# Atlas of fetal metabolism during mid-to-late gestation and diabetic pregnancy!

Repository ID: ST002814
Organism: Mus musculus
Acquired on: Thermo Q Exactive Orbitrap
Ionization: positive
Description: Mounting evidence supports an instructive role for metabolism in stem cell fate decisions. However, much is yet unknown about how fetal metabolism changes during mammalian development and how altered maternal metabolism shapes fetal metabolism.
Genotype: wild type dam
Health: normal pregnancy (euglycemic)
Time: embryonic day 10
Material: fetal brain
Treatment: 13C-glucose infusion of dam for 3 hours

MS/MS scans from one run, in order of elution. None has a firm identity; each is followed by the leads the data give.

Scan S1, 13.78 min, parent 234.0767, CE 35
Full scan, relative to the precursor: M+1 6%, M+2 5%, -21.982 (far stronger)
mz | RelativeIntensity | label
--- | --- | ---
234.076 | 27 | C7H17NNaO4S+ (precursor)
217.108 | 10 | 
204.129 | 4 | 
191.115 | 3 | 
173.082 | 13 | 
155.071 | 6 | 
144.993 | 100 | C3H6NaO3S+ (loss of C4H11NO)
130.020 | 4 | 
112.074 | 14 | C4H11NNaO+
111.045 | 5 | C6H7O2+
Call: [M+Na]+ of C7H17NO4S; best candidate, uncertain: C[N+](C)(CCO)CCCS(=O)(=O)[O-].
Candidates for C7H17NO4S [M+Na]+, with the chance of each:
  C[N+](C)(CCO)CCCS(=O)(=O)[O-]: 0.59
  other: 0.41

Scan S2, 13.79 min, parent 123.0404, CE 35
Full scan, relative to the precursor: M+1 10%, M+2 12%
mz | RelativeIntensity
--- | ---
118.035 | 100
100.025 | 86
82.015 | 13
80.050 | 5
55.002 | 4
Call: Likely magnesium adduct ion: MgC4H7N2O+.

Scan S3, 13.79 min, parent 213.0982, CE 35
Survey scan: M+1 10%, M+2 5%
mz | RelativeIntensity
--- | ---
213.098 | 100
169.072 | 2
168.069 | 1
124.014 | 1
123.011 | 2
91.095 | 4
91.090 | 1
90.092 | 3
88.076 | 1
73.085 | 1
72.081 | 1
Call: Composition C7H18NO4S+; not identified further. The selected precursor is its M+1 isotope peak.

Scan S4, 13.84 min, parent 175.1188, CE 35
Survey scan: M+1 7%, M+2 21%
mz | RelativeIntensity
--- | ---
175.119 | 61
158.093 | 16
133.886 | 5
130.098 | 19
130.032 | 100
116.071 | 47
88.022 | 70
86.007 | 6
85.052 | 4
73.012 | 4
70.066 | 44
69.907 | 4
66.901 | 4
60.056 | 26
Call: Likely Arginine, NC(N)=NCCCC(N)C(=O)O (C6H14N4O2, [M+H]+).

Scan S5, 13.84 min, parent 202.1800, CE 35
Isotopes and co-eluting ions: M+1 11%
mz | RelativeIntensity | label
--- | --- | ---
202.180 | 100 | C11H24NO2+ (precursor)
146.118 | 4 | C7H16NO2+ (loss of C4H8)
102.092 | 38 | C5H12NO+
62.061 | 15 | C2H8NO+
Call: Likely 4-Hydroxy-1-(2-hydroxyethyl)-2,2,6,6-tetramethylpiperidine, CC1(C)CC(O)CC(C)(C)N1CCO (C11H23NO2, [M+H]+).
Candidates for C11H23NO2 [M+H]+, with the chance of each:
  4-Hydroxy-1-(2-hydroxyethyl)-2,2,6,6-tetramethylpiperidine, CC1(C)CC(O)CC(C)(C)N1CCO: 0.78
  1-(2-hydroxyethyl)-2,2,5,6-tetramethylpiperidin-4-ol, CC1C(O)CC(C)(C)N(CCO)C1C: 0.04
  1-(2-hydroxyethyl)-2,2,5,5-tetramethylpiperidin-4-ol, CC1(C)CN(CCO)C(C)(C)CC1O: 0.04
  other: 0.14

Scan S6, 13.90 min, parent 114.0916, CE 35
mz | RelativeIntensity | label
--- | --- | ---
88.076 | 44 | C4H10NO+ (loss of C2H2)
83.656 | 14 | 
70.066 | 100 | C4H8N+ (loss of C2H4O)
62.733 | 15 | 
56.402 | 13 | 
Call: C6H12NO+; most likely C6H11NO as [M+H]+. No structure assigned. The spectrum may be mixed.
Candidates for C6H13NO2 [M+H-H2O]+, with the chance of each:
  4-(2-Hydroxyethyl)morpholine, OCCN1CCOCC1: 0.16
  other: 0.84

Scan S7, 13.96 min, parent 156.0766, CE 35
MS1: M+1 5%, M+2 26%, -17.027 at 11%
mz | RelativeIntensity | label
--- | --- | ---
156.077 | 24 | C6H10N3O2+ (precursor)
117.035 | 4 | 
110.072 | 100 | C5H8N3+ (loss of CH2O2)
95.061 | 12 | C5H7N2+ (loss of CH3NO2)
Call: C6H10N3O2+; most likely C6H9N3O2 as [M+H]+. No structure assigned.
Candidates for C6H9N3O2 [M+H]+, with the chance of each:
  histidine, NC(Cc1c[nH]cn1)C(=O)O: 0.33
  3-Imidazolyl-alanine, NC(Cc1ncc[nH]1)C(=O)O: 0.08
  Cc1ncc(N)n1CC(=O)O (in silico): 0.03
  other: 0.56

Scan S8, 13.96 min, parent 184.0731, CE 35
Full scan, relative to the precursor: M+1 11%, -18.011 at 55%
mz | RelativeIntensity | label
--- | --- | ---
184.073 | 100 | C5H15NO4P+ (precursor)
166.185 | 7 | 
125.000 | 36 | C2H6O4P+ (loss of C3H9N)
108.995 | 9 | 
86.097 | 35 | C5H12N+ (loss of H3PO4)
Call: Ion formula probably C5H15NO4P+.
